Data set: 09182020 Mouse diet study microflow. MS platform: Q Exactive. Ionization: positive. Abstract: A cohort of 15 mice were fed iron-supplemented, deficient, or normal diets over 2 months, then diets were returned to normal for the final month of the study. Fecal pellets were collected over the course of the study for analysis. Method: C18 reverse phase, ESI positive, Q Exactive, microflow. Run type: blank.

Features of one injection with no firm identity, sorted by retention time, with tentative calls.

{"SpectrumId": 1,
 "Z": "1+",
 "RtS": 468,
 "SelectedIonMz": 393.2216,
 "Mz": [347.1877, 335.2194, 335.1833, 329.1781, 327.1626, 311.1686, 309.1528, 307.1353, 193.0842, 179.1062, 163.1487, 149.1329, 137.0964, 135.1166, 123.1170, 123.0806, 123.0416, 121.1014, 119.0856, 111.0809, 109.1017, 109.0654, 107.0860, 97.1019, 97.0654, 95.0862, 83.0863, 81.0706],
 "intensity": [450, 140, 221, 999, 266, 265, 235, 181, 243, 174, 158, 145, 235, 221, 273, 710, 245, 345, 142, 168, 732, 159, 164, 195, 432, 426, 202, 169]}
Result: By mass alone: 163.1487 C12H19+, 149.1329 C11H17+, 119.0856 C9H11+, 111.0809 C7H11O+, 109.1017 C8H13+, 109.0654 C7H9O+, 107.0860 C8H11+, 97.1019 C7H13+, 97.0654 C6H9O+, 95.0862 C7H11+, 83.0863 C6H11+, 81.0706 C6H9+.

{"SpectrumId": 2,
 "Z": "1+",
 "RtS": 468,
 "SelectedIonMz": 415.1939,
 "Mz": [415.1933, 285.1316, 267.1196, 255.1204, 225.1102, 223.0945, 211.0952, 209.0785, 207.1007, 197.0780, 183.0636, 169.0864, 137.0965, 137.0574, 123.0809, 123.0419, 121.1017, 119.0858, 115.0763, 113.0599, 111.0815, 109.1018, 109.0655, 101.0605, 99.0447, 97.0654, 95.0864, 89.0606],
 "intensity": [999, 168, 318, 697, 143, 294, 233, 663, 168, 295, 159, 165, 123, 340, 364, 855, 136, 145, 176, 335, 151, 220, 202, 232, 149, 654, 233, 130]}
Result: Ion C18H32NaO9+, likely [M+Na]+ of C18H32O9; structure open. Estimated probability 0.76.
Annotated peaks: 415.1933: precursor; 285.1316: C12H22NaO6+; 255.1204: C11H20NaO5+; 225.1102: C10H18NaO4+; 223.0945: C10H16NaO4+; 211.0952: C9H16NaO4+; 209.0785: C9H14NaO4+; 207.1007: C10H16NaO3+; 183.0636: C7H12NaO4+; 169.0864: C9H13O3+; 119.0858: C9H11+; 115.0763: C6H11O2+; 113.0599: C6H9O2+; 111.0815: C7H11O+; 109.1018: C8H13+; 109.0655: C7H9O+; 101.0605: C5H9O2+; 99.0447: C5H7O2+; 97.0654: C6H9O+; 95.0864: C7H11+; 89.0606: C4H9O2+

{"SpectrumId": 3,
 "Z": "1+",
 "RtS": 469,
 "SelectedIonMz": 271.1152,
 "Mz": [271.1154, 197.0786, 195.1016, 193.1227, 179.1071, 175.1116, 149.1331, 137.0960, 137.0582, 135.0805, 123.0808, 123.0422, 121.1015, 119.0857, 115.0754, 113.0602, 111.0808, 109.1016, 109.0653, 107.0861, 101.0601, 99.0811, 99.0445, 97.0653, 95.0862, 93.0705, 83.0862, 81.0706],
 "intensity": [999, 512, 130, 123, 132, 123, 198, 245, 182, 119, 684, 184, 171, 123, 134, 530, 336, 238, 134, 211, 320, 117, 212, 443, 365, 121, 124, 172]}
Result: Ion formula probably C11H20NaO6+. Another ion of the same compound would help confirm this. Estimated probability 0.79.
Annotated peaks: 271.1154: precursor; 197.0786: C8H14NaO4+ (C3H6O2 lost); 195.1016: C11H15O3+ (H5NaO3 lost); 179.1071: C11H15O2+ (H5NaO4 lost); 135.0805: C9H11O+; 119.0857: C9H11+; 115.0754: C6H11O2+; 113.0602: C6H9O2+; 111.0808: C7H11O+; 109.1016: C8H13+; 109.0653: C7H9O+; 107.0861: C8H11+; 101.0601: C5H9O2+; 99.0811: C6H11O+; 99.0445: C5H7O2+; 97.0653: C6H9O+; 95.0862: C7H11+; 93.0705: C7H9+; 83.0862: C6H11+; 81.0706: C6H9+

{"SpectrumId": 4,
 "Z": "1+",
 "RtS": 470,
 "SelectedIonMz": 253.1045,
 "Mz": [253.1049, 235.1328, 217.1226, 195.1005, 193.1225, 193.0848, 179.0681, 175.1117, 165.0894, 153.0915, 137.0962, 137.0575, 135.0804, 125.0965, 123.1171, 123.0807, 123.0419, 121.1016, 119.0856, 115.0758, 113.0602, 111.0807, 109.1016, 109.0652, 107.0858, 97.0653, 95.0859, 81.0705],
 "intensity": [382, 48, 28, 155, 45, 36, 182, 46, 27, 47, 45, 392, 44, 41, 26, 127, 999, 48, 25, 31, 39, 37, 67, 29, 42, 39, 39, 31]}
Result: Ion formula probably C11H18NaO5+. Estimated probability 0.56.
Annotated peaks: 253.1049: precursor; 195.1005: C9H16NaO3+ (C2H2O2 lost); 179.0681: C8H12NaO3+ (C3H6O2 lost); 153.0915: C9H13O2+; 135.0804: C9H11O+; 125.0965: C8H13O+; 109.1016: C8H13+; 107.0858: C8H11+

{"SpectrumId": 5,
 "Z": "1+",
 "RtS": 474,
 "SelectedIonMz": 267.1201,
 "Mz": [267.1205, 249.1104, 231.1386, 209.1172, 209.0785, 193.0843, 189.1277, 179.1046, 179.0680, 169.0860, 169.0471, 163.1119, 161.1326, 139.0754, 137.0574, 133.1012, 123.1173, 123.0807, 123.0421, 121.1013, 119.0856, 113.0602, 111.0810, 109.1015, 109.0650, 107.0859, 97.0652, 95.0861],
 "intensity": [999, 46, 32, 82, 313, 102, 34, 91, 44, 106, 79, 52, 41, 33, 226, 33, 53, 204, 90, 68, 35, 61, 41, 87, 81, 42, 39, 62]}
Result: Ion C12H20NaO5+, likely [M+Na]+ of C12H20O5; structure open. Estimated probability 0.83.
Annotated peaks: 267.1205: precursor; 249.1104: C12H18NaO4+ (H2O lost); 209.1172: C12H17O3+ (H3NaO2 lost); 209.0785: C9H14NaO4+ (C3H6O lost); 193.0843: C9H14NaO3+ (C3H6O2 lost); 179.1046: C9H16NaO2+ (C3H4O3 lost); 179.0680: C8H12NaO3+ (C4H8O2 lost); 169.0860: C9H13O3+ (C3H7NaO2 lost); 169.0471: C6H10NaO4+ (C6H10O lost); 163.1119: C11H15O+; 139.0754: C8H11O2+; 133.1012: C10H13+; 119.0856: C9H11+; 113.0602: C6H9O2+; 111.0810: C7H11O+; 109.1015: C8H13+; 109.0650: C7H9O+; 107.0859: C8H11+; 97.0652: C6H9O+; 95.0861: C7H11+

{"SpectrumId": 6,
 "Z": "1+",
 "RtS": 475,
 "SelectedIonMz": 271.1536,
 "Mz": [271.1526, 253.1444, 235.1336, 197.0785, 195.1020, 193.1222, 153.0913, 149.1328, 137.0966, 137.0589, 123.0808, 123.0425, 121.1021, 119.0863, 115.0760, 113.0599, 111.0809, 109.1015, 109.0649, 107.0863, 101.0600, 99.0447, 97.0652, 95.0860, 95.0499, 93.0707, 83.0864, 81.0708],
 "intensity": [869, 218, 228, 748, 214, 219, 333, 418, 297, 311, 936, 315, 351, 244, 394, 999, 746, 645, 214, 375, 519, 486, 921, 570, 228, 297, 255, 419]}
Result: Ion C14H23O5+, likely [M+H]+ of C14H22O5; structure open. Estimated probability 0.78.
Annotated peaks: 271.1526: precursor; 253.1444: C14H21O4+ (H2O lost); 235.1336: C14H19O3+ (2 H2O lost); 195.1020: C11H15O3+ (C3H8O2 lost); 193.1222: C12H17O2+ (C2H6O3 lost); 153.0913: C9H13O2+; 149.1328: C11H17+; 119.0863: C9H11+; 115.0760: C6H11O2+; 113.0599: C6H9O2+; 111.0809: C7H11O+; 109.1015: C8H13+; 109.0649: C7H9O+; 107.0863: C8H11+; 101.0600: C5H9O2+; 99.0447: C5H7O2+; 97.0652: C6H9O+; 95.0860: C7H11+; 95.0499: C6H7O+; 93.0707: C7H9+; 83.0864: C6H11+; 81.0708: C6H9+

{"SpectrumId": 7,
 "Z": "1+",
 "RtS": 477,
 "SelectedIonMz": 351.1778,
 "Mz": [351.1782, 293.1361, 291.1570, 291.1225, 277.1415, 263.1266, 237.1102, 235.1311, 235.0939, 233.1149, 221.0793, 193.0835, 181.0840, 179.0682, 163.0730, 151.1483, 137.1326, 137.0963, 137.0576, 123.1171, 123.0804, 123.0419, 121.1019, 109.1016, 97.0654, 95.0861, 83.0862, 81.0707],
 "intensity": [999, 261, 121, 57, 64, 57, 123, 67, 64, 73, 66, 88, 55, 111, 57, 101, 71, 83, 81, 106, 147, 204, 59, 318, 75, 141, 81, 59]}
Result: Ion C17H28NaO6+, likely [M+Na]+ of C17H28O6; structure open. This scan alone may not settle the call. Estimated probability 0.70.
Annotated peaks: 351.1782: precursor; 293.1361: C14H22NaO5+ (C3H6O lost); 291.1570: C15H24NaO4+ (C2H4O2 lost); 291.1225: C14H20NaO5+ (C3H8O lost); 277.1415: C14H22NaO4+ (C3H6O2 lost); 263.1266: C13H20NaO4+ (C4H8O2 lost); 237.1102: C11H18NaO4+; 235.1311: C12H20NaO3+; 233.1149: C12H18NaO3+; 221.0793: C10H14NaO4+; 193.0835: C9H14NaO3+; 181.0840: C8H14NaO3+; 179.0682: C8H12NaO3+; 163.0730: C8H12NaO2+; 151.1483: C11H19+; 137.1326: C10H17+; 109.1016: C8H13+; 97.0654: C6H9O+; 95.0861: C7H11+; 83.0862: C6H11+; 81.0707: C6H9+

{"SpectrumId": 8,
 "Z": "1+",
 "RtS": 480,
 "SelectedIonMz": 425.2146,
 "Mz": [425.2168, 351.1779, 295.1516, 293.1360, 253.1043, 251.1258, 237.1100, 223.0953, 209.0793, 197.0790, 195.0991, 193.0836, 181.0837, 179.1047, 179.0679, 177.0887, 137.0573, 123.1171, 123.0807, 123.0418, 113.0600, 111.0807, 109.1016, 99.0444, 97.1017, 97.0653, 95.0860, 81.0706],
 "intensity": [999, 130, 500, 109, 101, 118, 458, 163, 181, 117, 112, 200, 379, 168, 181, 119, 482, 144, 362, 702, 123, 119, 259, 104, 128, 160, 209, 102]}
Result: Ion C20H34NaO8+, likely [M+Na]+ of C20H34O8; structure open. Estimated probability 0.87.
Annotated peaks: 425.2168: precursor; 351.1779: C17H28NaO6+ (C3H6O2 lost); 295.1516: C14H24NaO5+; 293.1360: C14H22NaO5+; 251.1258: C12H20NaO4+; 237.1100: C11H18NaO4+; 223.0953: C10H16NaO4+; 209.0793: C9H14NaO4+; 197.0790: C8H14NaO4+; 195.0991: C9H16NaO3+; 193.0836: C9H14NaO3+; 181.0837: C8H14NaO3+; 179.1047: C9H16NaO2+; 179.0679: C8H12NaO3+; 177.0887: C9H14NaO2+; 113.0600: C6H9O2+; 111.0807: C7H11O+; 109.1016: C8H13+; 99.0444: C5H7O2+; 97.1017: C7H13+; 97.0653: C6H9O+; 95.0860: C7H11+; 81.0706: C6H9+

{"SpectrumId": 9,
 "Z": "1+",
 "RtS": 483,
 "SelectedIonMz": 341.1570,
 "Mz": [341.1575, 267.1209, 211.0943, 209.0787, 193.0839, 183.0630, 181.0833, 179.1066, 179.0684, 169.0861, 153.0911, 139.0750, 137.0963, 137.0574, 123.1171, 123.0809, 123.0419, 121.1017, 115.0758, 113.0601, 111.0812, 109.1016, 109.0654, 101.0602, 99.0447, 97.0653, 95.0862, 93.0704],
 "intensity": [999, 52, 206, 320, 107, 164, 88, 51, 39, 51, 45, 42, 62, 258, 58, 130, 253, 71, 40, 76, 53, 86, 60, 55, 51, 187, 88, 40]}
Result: Ion C15H26NaO7+, likely [M+Na]+ of C15H26O7; structure open. Estimated probability 0.74.
Annotated peaks: 341.1575: precursor; 267.1209: C12H20NaO5+ (C3H6O2 lost); 211.0943: C9H16NaO4+; 209.0787: C9H14NaO4+; 193.0839: C9H14NaO3+; 183.0630: C7H12NaO4+; 181.0833: C8H14NaO3+; 179.1066: C11H15O2+; 179.0684: C8H12NaO3+; 169.0861: C9H13O3+; 153.0911: C9H13O2+; 139.0750: C8H11O2+; 115.0758: C6H11O2+; 113.0601: C6H9O2+; 111.0812: C7H11O+; 109.1016: C8H13+; 109.0654: C7H9O+; 101.0602: C5H9O2+; 99.0447: C5H7O2+; 97.0653: C6H9O+; 95.0862: C7H11+; 93.0704: C7H9+

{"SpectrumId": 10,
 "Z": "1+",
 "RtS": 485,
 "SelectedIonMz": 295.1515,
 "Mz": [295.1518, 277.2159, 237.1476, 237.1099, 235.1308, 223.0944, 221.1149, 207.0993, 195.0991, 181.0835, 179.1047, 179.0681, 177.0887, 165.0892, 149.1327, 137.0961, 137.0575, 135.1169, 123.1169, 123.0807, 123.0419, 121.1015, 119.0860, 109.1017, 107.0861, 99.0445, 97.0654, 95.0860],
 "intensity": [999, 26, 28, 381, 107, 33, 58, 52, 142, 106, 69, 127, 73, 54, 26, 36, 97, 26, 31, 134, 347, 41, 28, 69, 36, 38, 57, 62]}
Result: Ion C14H24NaO5+, likely [M+Na]+ of C14H24O5; structure open. Estimated probability 0.76.
Annotated peaks: 295.1518: precursor; 237.1476: C12H22NaO3+ (C2H2O2 lost); 237.1099: C11H18NaO4+ (C3H6O lost); 235.1308: C12H20NaO3+ (C2H4O2 lost); 223.0944: C10H16NaO4+ (C4H8O lost); 221.1149: C11H18NaO3+ (C3H6O2 lost); 207.0993: C10H16NaO3+ (C4H8O2 lost); 195.0991: C9H16NaO3+; 181.0835: C8H14NaO3+; 179.1047: C9H16NaO2+; 179.0681: C8H12NaO3+; 177.0887: C9H14NaO2+; 165.0892: C8H14NaO2+; 149.1327: C11H17+; 135.1169: C10H15+; 119.0860: C9H11+; 109.1017: C8H13+; 107.0861: C8H11+; 99.0445: C5H7O2+; 97.0654: C6H9O+; 95.0860: C7H11+

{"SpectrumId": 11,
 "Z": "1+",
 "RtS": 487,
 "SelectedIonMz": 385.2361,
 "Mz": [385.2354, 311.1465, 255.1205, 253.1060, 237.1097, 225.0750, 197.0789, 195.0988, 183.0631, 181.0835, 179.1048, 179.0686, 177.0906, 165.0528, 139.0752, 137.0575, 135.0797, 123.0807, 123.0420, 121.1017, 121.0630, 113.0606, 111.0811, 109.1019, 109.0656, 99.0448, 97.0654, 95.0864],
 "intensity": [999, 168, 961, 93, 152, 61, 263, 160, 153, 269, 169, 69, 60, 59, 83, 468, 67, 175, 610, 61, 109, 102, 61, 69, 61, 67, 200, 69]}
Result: Ion C22H34NaO4+, likely [M+Na]+ of C22H34O4; structure open. Estimated probability 0.79.
Annotated peaks: 385.2354: precursor; 237.1097: C11H18NaO4+; 197.0789: C8H14NaO4+; 183.0631: C7H12NaO4+; 181.0835: C8H14NaO3+; 179.1048: C9H16NaO2+; 179.0686: C8H12NaO3+; 165.0528: C7H10NaO3+; 139.0752: C8H11O2+; 121.0630: C6H10NaO+; 113.0606: C6H9O2+; 111.0811: C7H11O+; 109.1019: C8H13+; 109.0656: C7H9O+; 99.0448: C5H7O2+; 97.0654: C6H9O+; 95.0864: C7H11+

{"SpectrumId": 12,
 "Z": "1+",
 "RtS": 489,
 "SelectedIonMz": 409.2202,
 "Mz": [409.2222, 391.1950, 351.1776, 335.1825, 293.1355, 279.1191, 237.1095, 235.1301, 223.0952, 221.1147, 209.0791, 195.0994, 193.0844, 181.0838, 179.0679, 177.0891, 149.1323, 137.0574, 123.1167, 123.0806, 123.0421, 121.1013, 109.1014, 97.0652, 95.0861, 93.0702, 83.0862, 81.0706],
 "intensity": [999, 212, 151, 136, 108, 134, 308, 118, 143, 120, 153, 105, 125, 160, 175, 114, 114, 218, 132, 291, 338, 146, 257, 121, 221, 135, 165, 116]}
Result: Ion C20H34NaO7+, likely [M+Na]+ of C20H34O7; structure open. Estimated probability 0.85.
Annotated peaks: 409.2222: precursor; 351.1776: C17H28NaO6+ (C3H6O lost); 223.0952: C10H16NaO4+; 209.0791: C9H14NaO4+; 195.0994: C9H16NaO3+; 193.0844: C9H14NaO3+; 181.0838: C8H14NaO3+; 179.0679: C8H12NaO3+; 177.0891: C9H14NaO2+; 149.1323: C11H17+; 109.1014: C8H13+; 97.0652: C6H9O+; 95.0861: C7H11+; 93.0702: C7H9+; 83.0862: C6H11+; 81.0706: C6H9+

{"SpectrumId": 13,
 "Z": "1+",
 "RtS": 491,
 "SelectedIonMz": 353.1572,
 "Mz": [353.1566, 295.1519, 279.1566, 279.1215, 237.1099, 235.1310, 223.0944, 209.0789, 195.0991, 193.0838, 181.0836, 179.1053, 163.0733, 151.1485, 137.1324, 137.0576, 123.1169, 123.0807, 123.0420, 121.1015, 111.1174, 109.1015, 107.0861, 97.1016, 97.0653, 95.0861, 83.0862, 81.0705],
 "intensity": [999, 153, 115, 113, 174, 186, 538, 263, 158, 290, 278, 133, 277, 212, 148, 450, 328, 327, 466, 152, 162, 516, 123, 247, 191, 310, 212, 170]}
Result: Formula candidates: C16H26NaO7+, score 0.15. By mass alone: 151.1485 C11H19+, 137.1324 C10H17+, 111.1174 C8H15+, 109.1015 C8H13+, 107.0861 C8H11+, 97.1016 C7H13+, 97.0653 C6H9O+, 95.0861 C7H11+, 83.0862 C6H11+, 81.0705 C6H9+.

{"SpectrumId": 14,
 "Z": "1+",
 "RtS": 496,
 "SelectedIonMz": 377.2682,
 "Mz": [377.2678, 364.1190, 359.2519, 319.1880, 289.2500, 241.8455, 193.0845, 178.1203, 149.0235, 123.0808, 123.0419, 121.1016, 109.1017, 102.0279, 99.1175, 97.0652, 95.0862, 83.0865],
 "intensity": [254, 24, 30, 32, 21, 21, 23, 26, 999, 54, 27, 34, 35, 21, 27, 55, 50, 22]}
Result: Ion formula probably C23H37O4+. Estimated probability 0.74.
Chance of each structure for C23H36O4 [M+H]+: CC(=O)OC1CCC2(C)C(CCC3C2CCC2(C)C(OC(C)=O)CCC32)C1, p=0.10; 2-(13-methyltetradecan-2-yloxycarbonyl)benzoic acid, CC(C)CCCCCCCCCCC(C)OC(=O)c1ccccc1C(=O)O, p=0.03; other, p=0.87
Annotated peaks: 377.2678: precursor; 149.0235: C8H5O3+; 97.0652: C6H9O+; 95.0862: C7H11+

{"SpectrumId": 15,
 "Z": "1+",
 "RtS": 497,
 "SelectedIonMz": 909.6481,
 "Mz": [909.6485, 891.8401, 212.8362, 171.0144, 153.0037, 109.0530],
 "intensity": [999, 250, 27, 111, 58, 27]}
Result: Ion formula probably C46H94NaO15+. Another ion of the same compound would help confirm this.
